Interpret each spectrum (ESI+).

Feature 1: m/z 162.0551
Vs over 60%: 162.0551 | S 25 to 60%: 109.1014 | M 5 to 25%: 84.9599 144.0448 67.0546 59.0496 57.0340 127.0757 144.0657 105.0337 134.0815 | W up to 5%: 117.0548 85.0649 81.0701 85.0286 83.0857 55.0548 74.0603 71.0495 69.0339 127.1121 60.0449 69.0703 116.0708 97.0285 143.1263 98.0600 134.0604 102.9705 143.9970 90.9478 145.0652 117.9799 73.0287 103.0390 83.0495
Ion formula probably C9H8NO2+. Observed at 49 s.

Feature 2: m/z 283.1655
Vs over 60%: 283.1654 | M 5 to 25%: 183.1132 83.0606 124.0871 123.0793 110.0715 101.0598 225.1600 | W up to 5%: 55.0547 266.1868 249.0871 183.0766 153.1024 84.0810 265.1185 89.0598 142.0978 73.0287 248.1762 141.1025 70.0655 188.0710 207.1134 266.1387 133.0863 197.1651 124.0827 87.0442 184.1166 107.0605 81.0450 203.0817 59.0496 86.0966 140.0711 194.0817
Likely formula C14H22N2O4 ([M+H]+, ion C14H23N2O4+). A better scan would help confirm this. Confidence 0.78. Observed at 50 s.
Peak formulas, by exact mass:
- m/z 55.0547 C4H7+
- m/z 59.0496 C3H7O+
- m/z 70.0655 C4H8N+
- m/z 73.0287 C3H5O2+
- m/z 81.0450 C4H5N2+
- m/z 83.0606 C4H7N2+
- m/z 84.0810 C5H10N+
- m/z 86.0966 C5H12N+
- m/z 87.0442 C4H7O2+
- m/z 101.0598 C5H9O2+
- m/z 107.0605 C6H7N2+
- m/z 140.0711 C7H10NO2+
- m/z 141.1025 C7H13N2O+
- m/z 153.1024 C8H13N2O+
- m/z 183.0766 C8H11N2O3+
- m/z 183.1132 C9H15N2O2+
- m/z 188.0710 C11H10NO2+ (C3H13NO2 lost)
- m/z 194.0817 C10H12NO3+ (C4H11NO lost)
- m/z 197.1651 C11H21N2O+ (C3H2O3 lost)
- m/z 203.0817 C11H11N2O2+ (C3H12O2 lost)
- m/z 207.1134 C11H15N2O2+ (C3H8O2 lost)
- m/z 225.1600 C12H21N2O2+ (C2H2O2 lost)
- m/z 266.1387 C14H20NO4+ (NH3 lost)
- m/z 283.1654 C14H23N2O4+ (precursor)

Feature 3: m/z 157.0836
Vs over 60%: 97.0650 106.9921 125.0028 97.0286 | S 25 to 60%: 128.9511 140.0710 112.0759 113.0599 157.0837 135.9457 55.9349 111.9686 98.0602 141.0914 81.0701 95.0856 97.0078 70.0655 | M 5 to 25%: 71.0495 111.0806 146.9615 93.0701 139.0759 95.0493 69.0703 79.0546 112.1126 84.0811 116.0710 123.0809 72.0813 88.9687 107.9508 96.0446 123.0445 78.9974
Fragments with one fitting formula: 116.0710 C5H10NO2+, 113.0599 C6H9O2+, 112.0759 C6H10NO+, 98.0602 C5H8NO+, 97.0286 C5H5O2+, 96.0446 C5H6NO+, 84.0811 C5H10N+. No confident formula. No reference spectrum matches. Observed at 42 s.

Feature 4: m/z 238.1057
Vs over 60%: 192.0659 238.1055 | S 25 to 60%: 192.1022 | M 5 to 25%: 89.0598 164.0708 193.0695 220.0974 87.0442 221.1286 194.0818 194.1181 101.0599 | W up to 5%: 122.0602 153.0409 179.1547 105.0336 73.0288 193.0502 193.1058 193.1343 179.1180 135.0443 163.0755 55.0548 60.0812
Composition C10H17NNaO4+; not identified further. This ion alone may not settle the call. Observed at 47 s.

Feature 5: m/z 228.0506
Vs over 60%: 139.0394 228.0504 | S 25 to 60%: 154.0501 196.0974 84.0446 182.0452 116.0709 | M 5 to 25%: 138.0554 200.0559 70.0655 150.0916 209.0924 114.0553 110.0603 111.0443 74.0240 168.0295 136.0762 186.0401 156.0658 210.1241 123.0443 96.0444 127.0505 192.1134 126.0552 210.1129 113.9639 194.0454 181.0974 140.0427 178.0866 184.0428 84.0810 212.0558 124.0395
Likely formula C9H9NO6 ([M+H]+, ion C9H10NO6+). Confidence 0.73. Observed at 38 s.
Peak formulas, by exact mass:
- m/z 74.0240 C2H4NO2+
- m/z 84.0446 C4H6NO+
- m/z 96.0444 C5H6NO+
- m/z 110.0603 C6H8NO+
- m/z 111.0443 C6H7O2+
- m/z 114.0553 C5H8NO2+
- m/z 123.0443 C7H7O2+
- m/z 124.0395 C6H6NO2+
- m/z 126.0552 C6H8NO2+
- m/z 138.0554 C7H8NO2+ (C2H2O4 lost)
- m/z 139.0394 C7H7O3+ (C2H3NO3 lost)
- m/z 154.0501 C7H8NO3+ (C2H2O3 lost)
- m/z 156.0658 C7H10NO3+ (C2O3 lost)
- m/z 168.0295 C7H6NO4+ (C2H4O2 lost)
- m/z 182.0452 C8H8NO4+ (CH2O2 lost)
- m/z 186.0401 C7H8NO5+ (C2H2O lost)
- m/z 200.0559 C8H10NO5+ (CO lost)
- m/z 228.0504 C9H10NO6+ (precursor)

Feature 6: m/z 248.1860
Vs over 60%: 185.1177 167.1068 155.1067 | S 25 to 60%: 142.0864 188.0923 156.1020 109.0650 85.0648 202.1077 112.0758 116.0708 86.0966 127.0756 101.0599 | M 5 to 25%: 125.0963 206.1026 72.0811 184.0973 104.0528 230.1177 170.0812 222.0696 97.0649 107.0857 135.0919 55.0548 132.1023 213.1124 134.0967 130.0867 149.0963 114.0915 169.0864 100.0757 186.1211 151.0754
Ion formula probably C12H26NO4+. A better scan would help confirm this. Confidence 0.79. Observed at 47 s.
Peak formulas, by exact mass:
- m/z 55.0548 C4H7+
- m/z 72.0811 C4H10N+
- m/z 85.0648 C5H9O+
- m/z 86.0966 C5H12N+
- m/z 97.0649 C6H9O+
- m/z 100.0757 C5H10NO+
- m/z 101.0599 C5H9O2+
- m/z 107.0857 C8H11+
- m/z 109.0650 C7H9O+
- m/z 112.0758 C6H10NO+
- m/z 114.0915 C6H12NO+
- m/z 116.0708 C5H10NO2+
- m/z 125.0963 C8H13O+
- m/z 127.0756 C7H11O2+
- m/z 130.0867 C6H12NO2+
- m/z 132.1023 C6H14NO2+
- m/z 134.0967 C9H12N+
- m/z 149.0963 C10H13O+ (C2H13NO3 lost)
- m/z 155.1067 C9H15O2+ (C3H11NO2 lost)
- m/z 167.1068 C10H15O2+ (C2H11NO2 lost)
- m/z 185.1177 C10H17O3+ (C2H9NO lost)
Candidates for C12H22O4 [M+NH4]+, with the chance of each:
- 10-ethoxy-10-oxodecanoic acid, CCOC(=O)CCCCCCCCC(=O)O: 0.28
- ethyl 2-(2,3-dihydroxy-5,5-dimethylcyclohexyl)acetate, CCOC(=O)CC1CC(C)(C)CC(O)C1O: 0.06
- something else: 0.66

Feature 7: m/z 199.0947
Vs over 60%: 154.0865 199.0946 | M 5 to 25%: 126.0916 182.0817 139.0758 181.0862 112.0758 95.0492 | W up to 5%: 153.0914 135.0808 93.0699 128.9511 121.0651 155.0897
Fragments with one fitting formula: 154.0865 C8H12NO2+, 126.0916 C7H12NO+, 95.0492 C6H7O+. No confident formula. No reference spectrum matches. Observed at 43 s.

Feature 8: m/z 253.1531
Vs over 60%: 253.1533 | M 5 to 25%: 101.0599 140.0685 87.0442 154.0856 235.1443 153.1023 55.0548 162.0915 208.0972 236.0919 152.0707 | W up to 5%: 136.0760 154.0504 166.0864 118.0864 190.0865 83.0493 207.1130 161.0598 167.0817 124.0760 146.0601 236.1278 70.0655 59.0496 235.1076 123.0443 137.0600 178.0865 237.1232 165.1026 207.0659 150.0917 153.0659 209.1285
Likely formula C11H22N2O3 ([M+Na]+, ion C11H22N2NaO3+). A better scan would help confirm this. Confidence 0.84. Observed at 43 s.
Peak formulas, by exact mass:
- m/z 55.0548 C4H7+
- m/z 59.0496 C3H7O+
- m/z 70.0655 C4H8N+
- m/z 83.0493 C5H7O+
- m/z 87.0442 C4H7O2+
- m/z 101.0599 C5H9O2+
- m/z 118.0864 C5H12NO2+
- m/z 123.0443 C7H7O2+
- m/z 124.0760 C7H10NO+
- m/z 136.0760 C8H10NO+
- m/z 137.0600 C8H9O2+
- m/z 140.0685 C5H11NNaO2+
- m/z 150.0917 C9H12NO+
- m/z 152.0707 C8H10NO2+
- m/z 153.1023 C8H13N2O+
- m/z 154.0856 C8H12NO2+ (C3H10NNaO lost)
- m/z 162.0915 C10H12NO+ (CH10NNaO2 lost)
- m/z 165.1026 C9H13N2O+ (C2H9NaO2 lost)
- m/z 166.0864 C9H12NO2+ (C2H10NNaO lost)
- m/z 253.1533 C11H22N2NaO3+ (precursor)

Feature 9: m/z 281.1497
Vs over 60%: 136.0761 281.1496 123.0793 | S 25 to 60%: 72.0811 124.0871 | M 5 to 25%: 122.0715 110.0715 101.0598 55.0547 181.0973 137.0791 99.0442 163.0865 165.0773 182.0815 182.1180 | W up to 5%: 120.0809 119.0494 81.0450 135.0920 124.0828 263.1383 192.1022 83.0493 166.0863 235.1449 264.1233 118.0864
Tentatively Tyrosyl-Valine, CC(C)C(NC(=O)C(N)Cc1ccc(O)cc1)C(=O)O or a related isomer (C14H20N2O4, [M+H]+). Confidence 0.63. Observed at 39 s.
Peak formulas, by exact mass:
- m/z 55.0547 C4H7+
- m/z 72.0811 C4H10N+
- m/z 81.0450 C4H5N2+
- m/z 99.0442 C5H7O2+
- m/z 101.0598 C5H9O2+
- m/z 119.0494 C8H7O+
- m/z 120.0809 C8H10N+
- m/z 135.0920 C8H11N2+
- m/z 136.0761 C8H10NO+
- m/z 163.0865 C9H11N2O+
- m/z 181.0973 C9H13N2O2+
- m/z 182.0815 C9H12NO3+ (C5H9NO lost)
- m/z 182.1180 C10H16NO2+ (C4H5NO2 lost)
- m/z 281.1496 C14H21N2O4+ (precursor)
Candidates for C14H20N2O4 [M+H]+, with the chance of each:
- Tyrosyl-Valine, CC(C)C(NC(=O)C(N)Cc1ccc(O)cc1)C(=O)O: 0.24
- something else: 0.76

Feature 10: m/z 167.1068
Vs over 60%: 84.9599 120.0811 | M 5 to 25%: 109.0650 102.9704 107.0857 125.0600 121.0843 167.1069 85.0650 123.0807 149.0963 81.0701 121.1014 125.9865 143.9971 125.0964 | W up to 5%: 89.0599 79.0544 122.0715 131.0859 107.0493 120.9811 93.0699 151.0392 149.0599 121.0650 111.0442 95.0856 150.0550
Neutral losses: C3H6 to 125.0600, C2H4O2 to 107.0857. Fragments with one fitting formula: 149.0963 C10H13O+, 125.0964 C8H13O+, 125.0600 C7H9O2+, 123.0807 C8H11O+, 121.1014 C9H13+, 120.0811 C8H10N+, 109.0650 C7H9O+, 107.0857 C8H11+, 85.0650 C5H9O+, 81.0701 C6H9+. No confident formula. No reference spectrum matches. Observed at 46 s.

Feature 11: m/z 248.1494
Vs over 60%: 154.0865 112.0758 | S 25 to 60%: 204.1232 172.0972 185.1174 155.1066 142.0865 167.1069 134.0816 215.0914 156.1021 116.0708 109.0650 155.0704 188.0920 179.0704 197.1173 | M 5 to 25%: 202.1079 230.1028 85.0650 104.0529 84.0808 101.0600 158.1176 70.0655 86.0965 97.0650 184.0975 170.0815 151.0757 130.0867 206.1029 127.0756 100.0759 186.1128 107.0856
Likely formula C11H21NO5 ([M+H]+, ion C11H22NO5+). Confidence 0.81. Observed at 48 s.
Peak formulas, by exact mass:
- m/z 70.0655 C4H8N+
- m/z 84.0808 C5H10N+
- m/z 85.0650 C5H9O+
- m/z 86.0965 C5H12N+
- m/z 97.0650 C6H9O+
- m/z 100.0759 C5H10NO+
- m/z 101.0600 C5H9O2+
- m/z 107.0856 C8H11+
- m/z 109.0650 C7H9O+
- m/z 112.0758 C6H10NO+
- m/z 116.0708 C5H10NO2+
- m/z 127.0756 C7H11O2+
- m/z 130.0867 C6H12NO2+
- m/z 134.0816 C5H12NO3+
- m/z 142.0865 C7H12NO2+
- m/z 151.0757 C9H11O2+ (C2H11NO3 lost)
- m/z 154.0865 C8H12NO2+ (C3H10O3 lost)
- m/z 155.0704 C8H11O3+ (C3H11NO2 lost)
- m/z 155.1066 C9H15O2+ (C2H7NO3 lost)
- m/z 156.1021 C8H14NO2+ (C3H8O3 lost)
- m/z 158.1176 C8H16NO2+ (C3H6O3 lost)
- m/z 167.1069 C10H15O2+ (CH7NO3 lost)
- m/z 170.0815 C8H12NO3+ (C3H10O2 lost)
- m/z 172.0972 C8H14NO3+ (C3H8O2 lost)
- m/z 184.0975 C9H14NO3+ (C2H8O2 lost)
- m/z 185.1174 C10H17O3+ (CH5NO2 lost)
- m/z 186.1128 C9H16NO3+ (C2H6O2 lost)
- m/z 188.0920 C8H14NO4+ (C3H8O lost)
- m/z 202.1079 C9H16NO4+ (C2H6O lost)
- m/z 204.1232 C9H18NO4+ (C2H4O lost)
- m/z 206.1029 C8H16NO5+ (C3H6 lost)

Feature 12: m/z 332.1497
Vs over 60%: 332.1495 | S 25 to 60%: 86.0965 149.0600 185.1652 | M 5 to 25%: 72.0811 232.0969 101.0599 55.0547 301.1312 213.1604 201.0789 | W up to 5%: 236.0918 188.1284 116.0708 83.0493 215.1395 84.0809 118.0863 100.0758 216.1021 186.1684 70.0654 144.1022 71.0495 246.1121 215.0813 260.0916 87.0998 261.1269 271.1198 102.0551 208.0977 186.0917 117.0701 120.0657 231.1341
Ion formula probably C18H22NO5+. A better scan would help confirm this. Confidence 0.77. Observed at 41 s.
Peak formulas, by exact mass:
- m/z 55.0547 C4H7+
- m/z 70.0654 C4H8N+
- m/z 71.0495 C4H7O+
- m/z 72.0811 C4H10N+
- m/z 83.0493 C5H7O+
- m/z 84.0809 C5H10N+
- m/z 86.0965 C5H12N+
- m/z 100.0758 C5H10NO+
- m/z 101.0599 C5H9O2+
- m/z 102.0551 C4H8NO2+
- m/z 116.0708 C5H10NO2+
- m/z 117.0701 C9H9+
- m/z 118.0863 C5H12NO2+
- m/z 120.0657 C4H10NO3+
- m/z 144.1022 C7H14NO2+
- m/z 149.0600 C9H9O2+
- m/z 186.0917 C12H12NO+
- m/z 201.0789 C12H11NO2+•
- m/z 208.0977 C11H14NO3+
- m/z 216.1021 C13H14NO2+
- m/z 232.0969 C13H14NO3+
- m/z 236.0918 C12H14NO4+ (C6H8O lost)
- m/z 246.1121 C14H16NO3+ (C4H6O2 lost)
- m/z 260.0916 C14H14NO4+ (C4H8O lost)
- m/z 301.1312 C17H19NO4+•
- m/z 332.1495 C18H22NO5+ (precursor)

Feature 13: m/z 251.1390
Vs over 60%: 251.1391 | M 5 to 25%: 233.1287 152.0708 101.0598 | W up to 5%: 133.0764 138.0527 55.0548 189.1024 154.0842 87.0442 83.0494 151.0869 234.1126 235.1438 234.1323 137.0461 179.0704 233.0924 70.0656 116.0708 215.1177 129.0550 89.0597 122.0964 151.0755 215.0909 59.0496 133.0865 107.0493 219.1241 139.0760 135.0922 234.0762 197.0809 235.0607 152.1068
Composition C13H19N2O3+; not identified further. A better scan would help confirm this. Confidence 0.95. Observed at 47 s.
Peak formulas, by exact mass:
- m/z 55.0548 C4H7+
- m/z 59.0496 C3H7O+
- m/z 70.0656 C4H8N+
- m/z 83.0494 C5H7O+
- m/z 87.0442 C4H7O2+
- m/z 101.0598 C5H9O2+
- m/z 107.0493 C7H7O+
- m/z 116.0708 C5H10NO2+
- m/z 122.0964 C8H12N+
- m/z 129.0550 C6H9O3+
- m/z 133.0764 C8H9N2+
- m/z 135.0922 C8H11N2+
- m/z 139.0760 C8H11O2+
- m/z 151.0755 C9H11O2+
- m/z 151.0869 C8H11N2O+
- m/z 152.0708 C8H10NO2+ (C5H9NO lost)
- m/z 152.1068 C9H14NO+ (C4H5NO2 lost)
- m/z 179.0704 C10H11O3+ (C3H8N2 lost)
- m/z 189.1024 C11H13N2O+ (C2H6O2 lost)
- m/z 215.1177 C13H15N2O+ (2 H2O lost)
- m/z 233.1287 C13H17N2O2+ (H2O lost)
- m/z 234.1126 C13H16NO3+ (NH3 lost)
- m/z 251.1391 C13H19N2O3+ (precursor)
Candidates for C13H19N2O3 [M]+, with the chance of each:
- O=C(O)CNC(=O)CCCCC[n+]1ccccc1 (in silico): 0.13
- something else: 0.87

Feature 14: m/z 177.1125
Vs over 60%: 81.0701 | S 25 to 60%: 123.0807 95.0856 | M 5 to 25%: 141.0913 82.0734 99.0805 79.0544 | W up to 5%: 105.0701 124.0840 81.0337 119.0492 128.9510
Likely formula C8H16O4 ([M+H]+, ion C8H17O4+). A better scan would help confirm this. Confidence 0.81. Observed at 40 s.
Peak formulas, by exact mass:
- m/z 79.0544 C6H7+ (C2H10O4 lost)
- m/z 81.0701 C6H9+ (C2H8O4 lost)
- m/z 95.0856 C7H11+ (CH6O4 lost)
- m/z 99.0805 C6H11O+ (C2H6O3 lost)
- m/z 105.0701 C8H9+ (H8O4 lost)
- m/z 123.0807 C8H11O+ (3 H2O lost)
- m/z 141.0913 C8H13O2+ (2 H2O lost)
Candidates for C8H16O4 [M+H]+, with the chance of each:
- CC(O)C1(O)CCC(O)OC1C (in silico): 0.14
- 2,3-Dihydropyrenophorolic acid, CC(O)CCC(O)CCC(=O)O: 0.03
- something else: 0.83

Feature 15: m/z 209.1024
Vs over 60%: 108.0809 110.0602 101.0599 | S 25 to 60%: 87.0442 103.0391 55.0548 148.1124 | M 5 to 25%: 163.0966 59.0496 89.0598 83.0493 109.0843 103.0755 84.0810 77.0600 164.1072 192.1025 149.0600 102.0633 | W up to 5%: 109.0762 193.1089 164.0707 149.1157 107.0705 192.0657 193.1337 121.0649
Composition C8H17O6+; not identified further. Confidence 0.97. Observed at 38 s.
Peak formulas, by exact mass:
- m/z 55.0548 C4H7+
- m/z 59.0496 C3H7O+
- m/z 77.0600 C3H9O2+
- m/z 83.0493 C5H7O+
- m/z 87.0442 C4H7O2+
- m/z 89.0598 C4H9O2+
- m/z 101.0599 C5H9O2+
- m/z 103.0391 C4H7O3+
- m/z 103.0755 C5H11O2+
- m/z 163.0966 C7H15O4+ (CH2O2 lost)

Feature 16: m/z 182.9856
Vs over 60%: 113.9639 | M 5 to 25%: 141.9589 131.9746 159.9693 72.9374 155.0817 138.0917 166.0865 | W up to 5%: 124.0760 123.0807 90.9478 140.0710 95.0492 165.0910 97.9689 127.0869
Reads as inorganic or metal-containing ion. Confidence 0.80. Observed at 50 s.

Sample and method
Source: Homo sapiens
Instrument: Q Exactive
Study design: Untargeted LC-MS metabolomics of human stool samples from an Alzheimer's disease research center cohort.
Material: stool
Title: U19 Stanford ADRC Samples
